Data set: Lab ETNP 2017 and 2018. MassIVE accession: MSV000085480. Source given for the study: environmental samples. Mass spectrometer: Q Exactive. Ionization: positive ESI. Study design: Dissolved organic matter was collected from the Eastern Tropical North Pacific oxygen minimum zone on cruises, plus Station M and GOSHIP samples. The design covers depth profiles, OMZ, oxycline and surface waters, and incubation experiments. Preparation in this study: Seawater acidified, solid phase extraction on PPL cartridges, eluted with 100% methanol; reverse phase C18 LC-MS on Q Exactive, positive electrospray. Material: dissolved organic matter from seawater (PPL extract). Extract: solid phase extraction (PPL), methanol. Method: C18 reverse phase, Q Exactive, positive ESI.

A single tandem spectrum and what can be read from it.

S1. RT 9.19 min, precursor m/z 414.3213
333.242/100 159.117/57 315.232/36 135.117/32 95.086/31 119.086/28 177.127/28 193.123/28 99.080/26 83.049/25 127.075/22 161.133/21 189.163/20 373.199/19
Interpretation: Ion formula probably C23H44NO5+. (p = 0.54).
Peak assignments: 83.049 = C5H7O+; 95.086 = C7H11+; 99.080 = C6H11O+; 119.086 = C9H11+; 127.075 = C7H11O2+; 135.117 = C10H15+; 159.117 = C12H15+; 161.133 = C12H17+; 177.127 = C12H17O+; 189.163 = C14H21+; 193.123 = C12H17O2+; 315.232 = C21H31O2+ loss of C2H13NO3; 333.242 = C21H33O3+ loss of C2H11NO2
